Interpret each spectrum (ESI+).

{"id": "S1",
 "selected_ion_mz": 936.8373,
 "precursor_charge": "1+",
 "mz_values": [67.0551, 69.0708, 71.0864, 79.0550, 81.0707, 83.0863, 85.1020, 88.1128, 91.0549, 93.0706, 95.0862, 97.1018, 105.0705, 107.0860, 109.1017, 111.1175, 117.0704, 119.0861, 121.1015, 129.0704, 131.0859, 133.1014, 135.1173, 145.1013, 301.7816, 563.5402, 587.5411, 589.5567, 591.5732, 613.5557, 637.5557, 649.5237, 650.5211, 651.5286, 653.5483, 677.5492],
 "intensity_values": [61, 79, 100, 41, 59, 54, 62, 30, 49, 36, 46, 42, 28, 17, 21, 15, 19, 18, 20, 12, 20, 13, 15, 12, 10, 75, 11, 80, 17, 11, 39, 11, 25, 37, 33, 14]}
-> Tentative composition C61H110NO5+. Estimated probability 0.72. tR 670 s. CE 40.
Annotated peaks: 591.5732 C39H75O3+; 145.1013 C11H13+; 135.1173 C10H15+; 133.1014 C10H13+; 131.0859 C10H11+; 129.0704 C10H9+; 121.1015 C9H13+; 119.0861 C9H11+; 117.0704 C9H9+; 111.1175 C8H15+; 109.1017 C8H13+; 107.0860 C8H11+; 105.0705 C8H9+; 97.1018 C7H13+; 95.0862 C7H11+; 93.0706 C7H9+; 91.0549 C7H7+; 85.1020 C6H13+; 83.0863 C6H11+; 81.0707 C6H9+; 79.0550 C6H7+; 71.0864 C5H11+; 69.0708 C5H9+; 67.0551 C5H7+

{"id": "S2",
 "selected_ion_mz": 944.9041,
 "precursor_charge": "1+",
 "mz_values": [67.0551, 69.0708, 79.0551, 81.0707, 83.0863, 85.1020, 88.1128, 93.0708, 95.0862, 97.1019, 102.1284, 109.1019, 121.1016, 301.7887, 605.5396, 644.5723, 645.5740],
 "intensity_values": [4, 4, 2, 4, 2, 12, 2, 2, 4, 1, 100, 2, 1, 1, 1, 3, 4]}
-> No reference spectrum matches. No confident formula. Low-mass fragments fit 102.1284 C6H16N+, 85.1020 C6H13+. tR 669 s. CE 40.

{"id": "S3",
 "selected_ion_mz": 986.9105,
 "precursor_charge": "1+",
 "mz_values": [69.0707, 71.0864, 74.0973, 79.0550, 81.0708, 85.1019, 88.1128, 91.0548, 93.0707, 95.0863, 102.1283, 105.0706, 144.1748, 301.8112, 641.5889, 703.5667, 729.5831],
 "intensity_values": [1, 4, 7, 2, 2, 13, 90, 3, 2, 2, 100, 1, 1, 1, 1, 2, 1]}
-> Composition C63H120NO6+; not identified further. Class: Glycerolipids. A better scan would help confirm this. Estimated probability 0.94. tR 670 s. CE 40.
Annotated peaks: 85.1019 C6H13+; 71.0864 C5H11+

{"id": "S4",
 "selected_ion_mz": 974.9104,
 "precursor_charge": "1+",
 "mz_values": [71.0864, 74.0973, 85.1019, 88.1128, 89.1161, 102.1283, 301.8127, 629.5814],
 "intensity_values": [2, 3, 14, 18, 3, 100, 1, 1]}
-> Tentative composition C62H120NO6+. A better scan would help confirm this. Estimated probability 0.79. tR 671 s. CE 40.
Annotated peaks: 85.1019 C6H13+

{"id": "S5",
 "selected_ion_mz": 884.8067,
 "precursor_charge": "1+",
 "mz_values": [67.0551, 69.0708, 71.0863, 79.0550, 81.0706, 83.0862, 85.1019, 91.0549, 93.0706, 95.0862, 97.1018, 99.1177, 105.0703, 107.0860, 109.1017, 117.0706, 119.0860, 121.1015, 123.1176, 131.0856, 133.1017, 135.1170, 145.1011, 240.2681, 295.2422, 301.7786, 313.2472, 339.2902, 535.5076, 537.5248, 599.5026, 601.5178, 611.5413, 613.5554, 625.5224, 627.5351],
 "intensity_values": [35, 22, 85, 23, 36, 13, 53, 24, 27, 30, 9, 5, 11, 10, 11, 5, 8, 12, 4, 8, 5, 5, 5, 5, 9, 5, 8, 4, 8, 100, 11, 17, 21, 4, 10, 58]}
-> Tentative composition C57H106NO5+. Estimated probability 0.71. tR 670 s. CE 40.
Annotated peaks: 611.5413 C41H71O3+; 339.2902 C21H39O3+; 145.1011 C11H13+; 135.1170 C10H15+; 133.1017 C10H13+; 131.0856 C10H11+; 123.1176 C9H15+; 121.1015 C9H13+; 119.0860 C9H11+; 117.0706 C9H9+; 109.1017 C8H13+; 107.0860 C8H11+; 105.0703 C8H9+; 99.1177 C7H15+; 97.1018 C7H13+; 95.0862 C7H11+; 93.0706 C7H9+; 91.0549 C7H7+; 85.1019 C6H13+; 83.0862 C6H11+; 81.0706 C6H9+; 79.0550 C6H7+; 71.0863 C5H11+; 69.0708 C5H9+; 67.0551 C5H7+

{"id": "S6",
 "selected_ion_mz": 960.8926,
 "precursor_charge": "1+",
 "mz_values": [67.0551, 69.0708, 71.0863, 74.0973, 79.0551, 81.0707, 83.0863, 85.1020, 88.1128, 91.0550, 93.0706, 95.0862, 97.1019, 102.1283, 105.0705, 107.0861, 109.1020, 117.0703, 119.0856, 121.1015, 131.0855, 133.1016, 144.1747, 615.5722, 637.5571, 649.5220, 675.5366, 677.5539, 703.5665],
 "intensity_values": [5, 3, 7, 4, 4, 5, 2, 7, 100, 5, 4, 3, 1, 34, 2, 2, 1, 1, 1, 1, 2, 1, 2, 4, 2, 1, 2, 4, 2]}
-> Tentative composition C61H118NO6+. A better scan would help confirm this. Estimated probability 0.90. tR 669 s. CE 40.
Annotated peaks: 91.0550 C7H7+; 85.1020 C6H13+; 81.0707 C6H9+; 79.0551 C6H7+; 71.0863 C5H11+; 67.0551 C5H7+

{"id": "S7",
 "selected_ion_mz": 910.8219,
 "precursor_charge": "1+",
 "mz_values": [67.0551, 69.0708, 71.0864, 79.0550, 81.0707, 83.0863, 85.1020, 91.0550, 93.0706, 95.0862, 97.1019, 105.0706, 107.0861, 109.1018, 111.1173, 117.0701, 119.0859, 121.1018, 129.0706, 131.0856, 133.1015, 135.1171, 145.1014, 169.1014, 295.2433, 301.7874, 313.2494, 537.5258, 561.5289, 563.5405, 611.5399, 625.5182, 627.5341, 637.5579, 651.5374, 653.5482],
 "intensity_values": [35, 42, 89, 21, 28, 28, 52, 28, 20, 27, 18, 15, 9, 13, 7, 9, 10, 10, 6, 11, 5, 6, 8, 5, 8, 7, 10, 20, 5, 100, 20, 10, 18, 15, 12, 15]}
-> Tentative composition C59H108NO5+. Estimated probability 0.52. tR 669 s. CE 40.
Annotated peaks: 637.5579 C43H73O3+; 561.5289 C37H69O3+; 537.5258 C35H69O3+; 295.2433 C22H31+; 169.1014 C13H13+; 145.1014 C11H13+; 135.1171 C10H15+; 133.1015 C10H13+; 131.0856 C10H11+; 129.0706 C10H9+; 121.1018 C9H13+; 119.0859 C9H11+; 117.0701 C9H9+; 111.1173 C8H15+; 109.1018 C8H13+; 107.0861 C8H11+; 105.0706 C8H9+; 97.1019 C7H13+; 95.0862 C7H11+; 93.0706 C7H9+; 91.0550 C7H7+; 85.1020 C6H13+; 83.0863 C6H11+; 81.0707 C6H9+; 79.0550 C6H7+; 71.0864 C5H11+; 69.0708 C5H9+; 67.0551 C5H7+

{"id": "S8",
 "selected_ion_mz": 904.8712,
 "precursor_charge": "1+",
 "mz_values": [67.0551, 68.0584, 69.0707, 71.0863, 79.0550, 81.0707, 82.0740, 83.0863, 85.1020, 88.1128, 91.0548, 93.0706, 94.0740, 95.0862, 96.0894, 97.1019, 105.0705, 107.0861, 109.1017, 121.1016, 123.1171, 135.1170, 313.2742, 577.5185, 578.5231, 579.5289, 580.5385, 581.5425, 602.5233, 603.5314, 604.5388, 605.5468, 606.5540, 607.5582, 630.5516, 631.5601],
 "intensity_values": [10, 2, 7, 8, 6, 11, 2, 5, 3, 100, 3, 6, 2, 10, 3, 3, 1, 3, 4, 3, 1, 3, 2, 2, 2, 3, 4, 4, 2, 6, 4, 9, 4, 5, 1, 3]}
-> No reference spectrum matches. No confident formula. Low-mass fragments fit 95.0862 C7H11+, 93.0706 C7H9+, 88.1128 C5H14N+, 81.0707 C6H9+, 79.0550 C6H7+, 71.0863 C5H11+, 69.0707 C5H9+, 67.0551 C5H7+. The spectrum may be mixed. tR 671 s. CE 40.

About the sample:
Source: Homo sapiens
Acquired on: Thermo Q Exactive HF hybrid Orbitrap
Study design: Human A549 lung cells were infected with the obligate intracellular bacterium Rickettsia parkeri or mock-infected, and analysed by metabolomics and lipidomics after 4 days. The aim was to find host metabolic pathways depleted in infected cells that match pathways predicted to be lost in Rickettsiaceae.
Run details: treatment: mock infection (DMEM only); strain: A549; material: A549 cells; time: 4 days
Project: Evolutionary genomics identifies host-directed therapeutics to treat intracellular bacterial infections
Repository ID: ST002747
